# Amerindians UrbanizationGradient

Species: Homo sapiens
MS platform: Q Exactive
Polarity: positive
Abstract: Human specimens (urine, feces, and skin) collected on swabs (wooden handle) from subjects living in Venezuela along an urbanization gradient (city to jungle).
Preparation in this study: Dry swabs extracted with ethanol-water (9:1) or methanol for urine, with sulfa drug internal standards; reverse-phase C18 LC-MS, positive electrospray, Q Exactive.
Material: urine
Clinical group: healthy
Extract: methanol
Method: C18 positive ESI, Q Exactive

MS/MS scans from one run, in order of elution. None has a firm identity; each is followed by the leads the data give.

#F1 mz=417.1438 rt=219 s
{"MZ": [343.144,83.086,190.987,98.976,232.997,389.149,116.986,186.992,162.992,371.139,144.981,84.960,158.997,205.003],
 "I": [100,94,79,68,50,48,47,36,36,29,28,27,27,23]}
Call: Likely metal adduct ion.

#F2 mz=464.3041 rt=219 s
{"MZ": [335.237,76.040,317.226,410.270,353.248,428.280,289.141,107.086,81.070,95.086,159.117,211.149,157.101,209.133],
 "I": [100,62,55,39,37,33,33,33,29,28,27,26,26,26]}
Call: Assigned ions: 335.237 C24H31O+, 76.040 C2H6NO2+. [M+H]+ of C26H41NO6; a weak lead is 7-oxo-glycodeoxycholate, CC(CCC(=O)NCC(=O)O)C1CCC2C3C(=O)CC4CC(O)CCC4(C)C3CC(O)C12C or something close to it.
Structure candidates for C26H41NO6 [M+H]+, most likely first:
7-oxo-glycodeoxycholate, CC(CCC(=O)NCC(=O)O)C1CCC2C3C(=O)CC4CC(O)CCC4(C)C3CC(O)C12C (16%)
not listed (84%)

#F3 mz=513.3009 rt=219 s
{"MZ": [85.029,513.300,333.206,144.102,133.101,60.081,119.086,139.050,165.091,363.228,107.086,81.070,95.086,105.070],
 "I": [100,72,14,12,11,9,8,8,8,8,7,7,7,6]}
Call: Candidate ion formulas, none certain: C22H45N2O11+ 0.28. Low-mass fragments fit 144.102 C7H14NO2+, 139.050 C6H7N2O2+, 133.101 C10H13+, 119.086 C9H11+, 107.086 C8H11+, 85.029 C4H5O2+, 81.070 C6H9+, 60.081 C3H10N+.

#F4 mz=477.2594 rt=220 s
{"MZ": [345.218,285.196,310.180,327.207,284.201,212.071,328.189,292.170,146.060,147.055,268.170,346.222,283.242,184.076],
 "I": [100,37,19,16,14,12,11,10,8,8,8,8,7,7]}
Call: C25H37N2O7+; most likely C25H36N2O7 as [M+H]+. No structure assigned.

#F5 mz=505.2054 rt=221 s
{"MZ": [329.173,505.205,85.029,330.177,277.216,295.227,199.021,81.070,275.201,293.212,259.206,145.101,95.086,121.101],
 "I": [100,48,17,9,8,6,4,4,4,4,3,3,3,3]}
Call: C24H34NaO10+; most likely C24H34O10 as [M+Na]+. No structure assigned.

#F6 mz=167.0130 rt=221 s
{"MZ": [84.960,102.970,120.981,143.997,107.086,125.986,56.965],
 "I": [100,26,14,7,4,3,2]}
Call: Likely inorganic or metal-containing ion.

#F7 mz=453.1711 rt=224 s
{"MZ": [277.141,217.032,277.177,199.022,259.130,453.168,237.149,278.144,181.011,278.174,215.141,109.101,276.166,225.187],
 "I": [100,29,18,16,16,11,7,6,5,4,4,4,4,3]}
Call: Best ion formula, uncertain: C20H30NaO10+. This scan alone may not settle the call.

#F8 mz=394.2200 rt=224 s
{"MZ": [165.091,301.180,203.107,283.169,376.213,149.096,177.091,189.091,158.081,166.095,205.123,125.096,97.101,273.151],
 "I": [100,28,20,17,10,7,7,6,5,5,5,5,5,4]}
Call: C21H32NO6+; most likely C21H31NO6 as [M+H]+. No structure assigned.

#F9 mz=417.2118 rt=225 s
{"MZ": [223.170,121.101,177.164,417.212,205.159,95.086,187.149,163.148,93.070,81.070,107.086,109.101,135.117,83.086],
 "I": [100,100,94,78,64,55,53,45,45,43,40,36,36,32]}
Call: Peaks explained: 223.170 C14H23O2+, 121.101 C9H13+. Best ion formula, uncertain: C20H33O9+.

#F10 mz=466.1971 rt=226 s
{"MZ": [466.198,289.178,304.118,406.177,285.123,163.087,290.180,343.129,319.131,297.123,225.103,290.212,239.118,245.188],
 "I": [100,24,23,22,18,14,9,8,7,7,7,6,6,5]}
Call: C25H28N3O6+; most likely C25H27N3O6 as [M+H]+. No structure assigned.
Structure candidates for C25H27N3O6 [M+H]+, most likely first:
Uroerythrin, C=CC1=C(C)C(=O)N=C1C=c1[nH]c(=Cc2[nH]c(O)c(C)c2CCC(=O)O)c(CCC(=O)O)c1C (29%)
C=CC1=C(C)C(=Cc2[nH]c(C=C3NC(=O)C(C)=C3CCC(=O)O)c(CCC(=O)O)c2C)NC1=O (25%)
not listed (46%)

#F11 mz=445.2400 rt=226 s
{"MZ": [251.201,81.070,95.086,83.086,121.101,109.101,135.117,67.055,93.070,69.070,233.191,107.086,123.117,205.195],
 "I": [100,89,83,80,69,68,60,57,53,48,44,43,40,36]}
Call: Best ion formula, uncertain: C20H38NaO9+. This ion alone may not settle the call.

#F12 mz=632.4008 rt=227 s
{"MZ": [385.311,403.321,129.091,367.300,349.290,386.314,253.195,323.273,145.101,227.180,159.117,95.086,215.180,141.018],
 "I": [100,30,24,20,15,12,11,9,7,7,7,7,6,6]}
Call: Assigned ions: 403.321 C26H43O3+, 323.273 C24H35+, 253.195 C19H25+, 129.091 C7H13O2+. C32H58NO11+; most likely C32H54O11 as [M+NH4]+. No structure assigned.

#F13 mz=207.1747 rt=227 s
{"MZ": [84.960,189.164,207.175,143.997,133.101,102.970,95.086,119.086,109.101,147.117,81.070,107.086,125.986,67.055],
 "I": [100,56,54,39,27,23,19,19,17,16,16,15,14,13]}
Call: Fragment formulas: 189.164 C14H21+, 133.101 C10H13+. The ion is C14H23O+. May be an in-source fragment.

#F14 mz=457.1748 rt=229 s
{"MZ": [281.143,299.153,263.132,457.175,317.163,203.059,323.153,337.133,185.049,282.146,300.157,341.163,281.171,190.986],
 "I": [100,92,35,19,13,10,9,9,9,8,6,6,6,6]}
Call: Best ion formula, uncertain: C22H26ClN6O3+. This ion alone may not settle the call.

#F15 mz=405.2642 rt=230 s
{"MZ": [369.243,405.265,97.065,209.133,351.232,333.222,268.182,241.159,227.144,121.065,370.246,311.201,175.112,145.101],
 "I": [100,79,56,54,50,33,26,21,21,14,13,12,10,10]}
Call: Peaks explained: 369.243 C24H33O3+, 209.133 C16H17+, 97.065 C6H9O+. [M+H]+ of C24H36O5; a weak lead is 7alpha,12alpha-dihydroxy-3-oxochol-4-en-24-oate, CC(CCC(=O)O)C1CCC2C3C(O)CC4=CC(=O)CCC4(C)C3CC(O)C12C or something close to it.
Structure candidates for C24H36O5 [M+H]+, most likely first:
7alpha,12alpha-dihydroxy-3-oxochol-4-en-24-oate, CC(CCC(=O)O)C1CCC2C3C(O)CC4=CC(=O)CCC4(C)C3CC(O)C12C (36%)
3alpha,12alpha-Dihydroxy-6-oxo-5beta-chol-7-en-24-oic Acid, CC(CCC(=O)O)C1CCC2C3=CC(=O)C4CC(O)CCC4(C)C3CC(O)C21C (12%)
not listed (52%)
